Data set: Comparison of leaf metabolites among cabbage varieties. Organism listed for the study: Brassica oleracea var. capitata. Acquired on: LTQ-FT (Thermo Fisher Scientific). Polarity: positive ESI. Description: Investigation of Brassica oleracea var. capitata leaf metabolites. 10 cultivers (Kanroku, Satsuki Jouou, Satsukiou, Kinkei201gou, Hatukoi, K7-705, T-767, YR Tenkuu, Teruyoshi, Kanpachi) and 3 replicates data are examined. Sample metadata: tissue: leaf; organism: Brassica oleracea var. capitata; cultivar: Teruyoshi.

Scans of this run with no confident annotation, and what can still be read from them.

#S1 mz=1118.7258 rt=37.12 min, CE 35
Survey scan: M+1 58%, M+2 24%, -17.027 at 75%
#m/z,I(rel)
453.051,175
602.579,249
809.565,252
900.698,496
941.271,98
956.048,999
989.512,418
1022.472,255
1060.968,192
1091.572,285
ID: Tentative composition C60H96N9O11+. Another ion of the same compound would help confirm this. Much of the strong signal is not assigned to this ion.

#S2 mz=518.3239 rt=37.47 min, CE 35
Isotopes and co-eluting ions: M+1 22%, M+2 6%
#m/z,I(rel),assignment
184.160,359,
500.313,999,C26H47NO6P+ loss of H2O
ID: Tentative composition C26H49NO7P+. This scan alone may not settle the call. Estimated probability 0.69.

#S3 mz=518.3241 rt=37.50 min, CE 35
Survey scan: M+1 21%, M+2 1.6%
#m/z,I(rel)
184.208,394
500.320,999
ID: Tentative composition C26H49NO7P+. This scan alone may not settle the call.

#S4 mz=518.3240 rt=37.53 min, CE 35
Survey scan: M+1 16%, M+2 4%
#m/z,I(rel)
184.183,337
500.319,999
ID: Tentative composition C26H49NO7P+. This scan alone may not settle the call.

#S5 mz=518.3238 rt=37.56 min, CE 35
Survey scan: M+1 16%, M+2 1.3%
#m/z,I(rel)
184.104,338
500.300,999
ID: Tentative composition C26H49NO7P+. This scan alone may not settle the call. Much of the strong signal is not assigned to this ion.

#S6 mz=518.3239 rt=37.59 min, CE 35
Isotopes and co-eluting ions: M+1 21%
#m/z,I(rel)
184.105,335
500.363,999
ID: The ion is C26H49NO7P+. This scan alone may not settle the call. Much of the strong signal is not assigned to this ion.

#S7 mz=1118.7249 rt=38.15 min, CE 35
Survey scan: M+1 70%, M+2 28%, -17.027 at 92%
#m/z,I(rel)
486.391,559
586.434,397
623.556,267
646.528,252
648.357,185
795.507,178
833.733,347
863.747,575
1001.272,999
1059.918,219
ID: Tentative composition C60H96N9O11+. Another ion of the same compound would help confirm this.

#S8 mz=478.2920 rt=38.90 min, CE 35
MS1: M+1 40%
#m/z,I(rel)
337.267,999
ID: Tentative composition C23H45NO7P+. Estimated probability 0.65.

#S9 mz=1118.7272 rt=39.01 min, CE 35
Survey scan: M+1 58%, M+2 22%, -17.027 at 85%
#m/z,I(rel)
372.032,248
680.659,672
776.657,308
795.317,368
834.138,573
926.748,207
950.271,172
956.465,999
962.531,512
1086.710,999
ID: Tentative composition C60H96N9O11+. Another ion of the same compound would help confirm this.

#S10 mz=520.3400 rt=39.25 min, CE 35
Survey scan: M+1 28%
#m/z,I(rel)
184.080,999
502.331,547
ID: Tentative composition C26H51NO7P+.

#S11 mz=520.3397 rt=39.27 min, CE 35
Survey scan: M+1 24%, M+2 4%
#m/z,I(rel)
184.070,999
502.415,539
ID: Tentative composition C26H51NO7P+.

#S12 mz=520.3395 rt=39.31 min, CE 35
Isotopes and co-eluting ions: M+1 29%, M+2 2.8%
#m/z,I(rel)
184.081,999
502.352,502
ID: Tentative composition C26H51NO7P+. This scan alone may not settle the call.

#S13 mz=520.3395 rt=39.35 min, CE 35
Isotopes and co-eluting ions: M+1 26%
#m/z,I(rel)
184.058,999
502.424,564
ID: Tentative composition C26H51NO7P+. This scan alone may not settle the call.

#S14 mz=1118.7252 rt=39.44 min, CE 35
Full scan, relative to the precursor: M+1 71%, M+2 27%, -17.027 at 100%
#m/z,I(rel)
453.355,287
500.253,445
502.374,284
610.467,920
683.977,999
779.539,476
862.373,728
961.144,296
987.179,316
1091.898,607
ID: Tentative composition C60H96N9O11+. Another ion of the same compound would help confirm this. Much of the strong signal is not assigned to this ion.

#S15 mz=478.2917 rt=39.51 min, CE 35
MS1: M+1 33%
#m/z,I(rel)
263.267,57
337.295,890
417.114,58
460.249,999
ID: Tentative composition C23H45NO7P+. This scan alone may not settle the call. Much of the strong signal is not assigned to this ion.

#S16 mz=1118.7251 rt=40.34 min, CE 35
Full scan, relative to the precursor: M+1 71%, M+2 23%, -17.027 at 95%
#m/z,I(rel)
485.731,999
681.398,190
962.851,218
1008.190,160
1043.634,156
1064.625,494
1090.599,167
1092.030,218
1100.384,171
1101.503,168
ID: Tentative composition C60H96N9O11+. Another ion of the same compound would help confirm this. Much of the strong signal is not assigned to this ion.

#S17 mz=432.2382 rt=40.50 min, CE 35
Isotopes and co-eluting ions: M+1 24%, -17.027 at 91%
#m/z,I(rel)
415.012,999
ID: Tentative composition C24H34NO6+. This scan alone may not settle the call. Much of the strong signal is not assigned to this ion.

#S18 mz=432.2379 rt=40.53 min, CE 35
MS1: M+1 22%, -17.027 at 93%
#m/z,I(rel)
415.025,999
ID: Tentative composition C24H34NO6+. This scan alone may not settle the call. Much of the strong signal is not assigned to this ion.

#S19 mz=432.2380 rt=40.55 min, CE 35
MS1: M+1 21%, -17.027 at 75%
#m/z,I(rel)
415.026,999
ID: Tentative composition C24H34NO6+. This scan alone may not settle the call. Much of the strong signal is not assigned to this ion.

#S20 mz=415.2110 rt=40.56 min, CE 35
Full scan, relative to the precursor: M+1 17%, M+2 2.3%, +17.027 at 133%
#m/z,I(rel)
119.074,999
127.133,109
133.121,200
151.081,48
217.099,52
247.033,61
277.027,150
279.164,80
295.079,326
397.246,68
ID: Tentative composition C24H31O6+. Another ion of the same compound would help confirm this. Much of the strong signal is not assigned to this ion.

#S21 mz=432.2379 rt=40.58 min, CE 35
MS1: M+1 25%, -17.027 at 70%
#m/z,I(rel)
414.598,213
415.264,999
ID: Tentative composition C24H34NO6+. This scan alone may not settle the call. Much of the strong signal is not assigned to this ion.

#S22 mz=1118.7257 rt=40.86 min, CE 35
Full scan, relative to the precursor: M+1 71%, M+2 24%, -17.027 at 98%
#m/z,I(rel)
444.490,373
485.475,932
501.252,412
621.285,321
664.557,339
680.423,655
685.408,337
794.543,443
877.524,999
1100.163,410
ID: Tentative composition C60H96N9O11+. Another ion of the same compound would help confirm this. Estimated probability 0.79.

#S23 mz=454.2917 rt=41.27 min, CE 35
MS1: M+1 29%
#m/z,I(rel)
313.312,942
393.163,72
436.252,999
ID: Tentative composition C21H45NO7P+. Much of the strong signal is not assigned to this ion.

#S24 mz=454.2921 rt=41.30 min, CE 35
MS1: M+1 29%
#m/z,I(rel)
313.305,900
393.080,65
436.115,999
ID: Tentative composition C21H45NO7P+. This scan alone may not settle the call. Much of the strong signal is not assigned to this ion.

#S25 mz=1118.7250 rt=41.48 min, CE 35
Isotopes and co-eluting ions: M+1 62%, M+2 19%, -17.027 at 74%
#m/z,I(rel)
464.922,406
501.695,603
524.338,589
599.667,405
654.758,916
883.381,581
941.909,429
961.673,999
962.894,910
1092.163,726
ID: Tentative composition C60H96N9O11+. Another ion of the same compound would help confirm this. Much of the strong signal is not assigned to this ion.

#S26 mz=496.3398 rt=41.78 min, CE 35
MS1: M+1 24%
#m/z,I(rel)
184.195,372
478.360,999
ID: Tentative composition C24H51NO7P+. Much of the strong signal is not assigned to this ion.

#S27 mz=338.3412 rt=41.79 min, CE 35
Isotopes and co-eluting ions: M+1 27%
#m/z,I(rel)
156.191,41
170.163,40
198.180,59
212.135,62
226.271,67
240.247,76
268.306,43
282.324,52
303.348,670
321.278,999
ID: Tentative composition C22H44NO+. This scan alone may not settle the call. Much of the strong signal is not assigned to this ion.

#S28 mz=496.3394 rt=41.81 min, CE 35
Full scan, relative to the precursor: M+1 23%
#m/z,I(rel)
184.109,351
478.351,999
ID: Tentative composition C24H51NO7P+. This scan alone may not settle the call. Much of the strong signal is not assigned to this ion.

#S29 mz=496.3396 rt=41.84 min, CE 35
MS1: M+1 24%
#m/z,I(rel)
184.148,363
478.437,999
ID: Tentative composition C24H51NO7P+. This scan alone may not settle the call. Much of the strong signal is not assigned to this ion.

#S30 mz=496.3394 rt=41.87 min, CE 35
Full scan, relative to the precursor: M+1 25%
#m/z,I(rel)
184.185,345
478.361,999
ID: Tentative composition C24H51NO7P+. This scan alone may not settle the call. Much of the strong signal is not assigned to this ion.
